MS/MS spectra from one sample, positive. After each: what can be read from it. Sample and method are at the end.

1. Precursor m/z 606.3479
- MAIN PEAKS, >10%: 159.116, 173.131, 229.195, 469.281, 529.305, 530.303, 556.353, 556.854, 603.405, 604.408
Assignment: Best ion formula, uncertain: C29H52NO12+. This scan alone may not settle the call. Eluted at 6.0 min.

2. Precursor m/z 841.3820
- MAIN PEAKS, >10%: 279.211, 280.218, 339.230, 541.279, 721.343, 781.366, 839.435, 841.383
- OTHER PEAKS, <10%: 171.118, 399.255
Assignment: Best ion formula, uncertain: C39H62NaO18+. This ion alone may not settle the call. Eluted at 6.0 min.
Peaks: 841.383 = precursor; 781.366 = C39H57O16+; 399.255 = C25H35O4+; 280.218 = C21H28+•; 279.211 = C21H27+

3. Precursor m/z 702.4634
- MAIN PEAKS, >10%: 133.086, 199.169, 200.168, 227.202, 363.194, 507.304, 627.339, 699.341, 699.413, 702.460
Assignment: Best ion formula, uncertain: C33H68NO14+. Eluted at 6.1 min.

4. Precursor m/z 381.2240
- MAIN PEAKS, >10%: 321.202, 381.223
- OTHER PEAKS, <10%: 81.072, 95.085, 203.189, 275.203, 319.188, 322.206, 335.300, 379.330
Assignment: Best ion formula, uncertain: C19H34NaO6+. Eluted at 6.1 min.

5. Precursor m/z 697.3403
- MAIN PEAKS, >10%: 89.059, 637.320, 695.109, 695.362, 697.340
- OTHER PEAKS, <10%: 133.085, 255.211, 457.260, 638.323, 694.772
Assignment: Best ion formula, uncertain: C33H54NaO14+. This scan alone may not settle the call. Eluted at 6.1 min.
Peaks: 697.340 = precursor; 255.211 = C19H27+; 89.059 = C4H9O2+

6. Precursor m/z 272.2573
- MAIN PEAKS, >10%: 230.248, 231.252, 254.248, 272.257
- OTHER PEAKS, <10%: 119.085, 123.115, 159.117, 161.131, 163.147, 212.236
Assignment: Best ion formula, uncertain: C16H34NO2+. Eluted at 6.0 min.
Peaks: 272.257 = precursor; 254.248 = C16H32NO+; 230.248 = C14H32NO+; 212.236 = C14H30N+; 119.085 = C9H11+

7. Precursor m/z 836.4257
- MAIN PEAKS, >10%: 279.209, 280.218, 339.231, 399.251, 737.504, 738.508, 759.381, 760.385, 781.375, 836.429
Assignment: Best ion formula, uncertain: C39H66NO18+. This scan alone may not settle the call. Eluted at 6.1 min.
Peaks: 836.429 = precursor; 781.375 = C35H59NO18+•; 760.385 = C37H60O16+•; 759.381 = C37H59O16+; 399.251 = C25H35O4+; 339.231 = C23H31O2+; 280.218 = C21H28+•; 279.209 = C21H27+

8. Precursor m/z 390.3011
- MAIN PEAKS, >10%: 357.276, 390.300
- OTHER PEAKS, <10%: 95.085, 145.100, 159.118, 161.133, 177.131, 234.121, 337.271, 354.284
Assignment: Best ion formula, uncertain: C24H40NO3+. Eluted at 6.0 min.

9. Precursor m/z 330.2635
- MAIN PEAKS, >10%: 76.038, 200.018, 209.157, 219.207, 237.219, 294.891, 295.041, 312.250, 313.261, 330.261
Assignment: The ion is C18H36NO4+. Eluted at 6.1 min.

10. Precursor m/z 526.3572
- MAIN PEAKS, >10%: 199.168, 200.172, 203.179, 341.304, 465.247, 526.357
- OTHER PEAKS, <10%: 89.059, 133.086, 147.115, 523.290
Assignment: By mass alone: 89.059 C4H9O2+. Eluted at 6.1 min.

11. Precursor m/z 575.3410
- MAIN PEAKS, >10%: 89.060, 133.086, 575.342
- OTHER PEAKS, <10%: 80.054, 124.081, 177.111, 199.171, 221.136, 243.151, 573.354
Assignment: Best ion formula, uncertain: C29H51O11+. Eluted at 6.1 min.

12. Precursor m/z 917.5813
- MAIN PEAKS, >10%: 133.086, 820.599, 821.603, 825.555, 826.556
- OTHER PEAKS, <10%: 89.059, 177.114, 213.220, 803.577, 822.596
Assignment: By mass alone: 89.059 C4H9O2+. Eluted at 6.0 min.

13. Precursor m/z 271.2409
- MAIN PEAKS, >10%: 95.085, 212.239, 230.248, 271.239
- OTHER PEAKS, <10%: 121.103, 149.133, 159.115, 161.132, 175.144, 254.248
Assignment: By mass alone: 161.132 C12H17+, 149.133 C11H17+, 95.085 C7H11+. Eluted at 6.0 min.

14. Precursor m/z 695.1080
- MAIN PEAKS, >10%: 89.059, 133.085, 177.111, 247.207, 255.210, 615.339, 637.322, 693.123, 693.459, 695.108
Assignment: By mass alone: 89.059 C4H9O2+. Eluted at 6.1 min.

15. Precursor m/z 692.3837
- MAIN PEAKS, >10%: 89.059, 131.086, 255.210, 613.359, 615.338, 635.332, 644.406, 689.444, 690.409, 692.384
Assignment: Best ion formula, uncertain: C33H58NO14+. This scan alone may not settle the call. Eluted at 6.1 min.
Peaks: 692.384 = precursor; 615.338 = C31H51O12+; 613.359 = C32H53O11+; 255.210 = C19H27+; 131.086 = C10H11+; 89.059 = C4H9O2+

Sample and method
Source: Homo sapiens
Mass spectrometer: maXis impact HD
Study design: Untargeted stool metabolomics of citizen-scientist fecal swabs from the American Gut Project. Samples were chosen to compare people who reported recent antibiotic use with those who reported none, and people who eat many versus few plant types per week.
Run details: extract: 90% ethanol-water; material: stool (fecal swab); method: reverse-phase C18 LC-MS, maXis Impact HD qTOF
Data set: American Gut Phase 1 - Metabolomics
MassIVE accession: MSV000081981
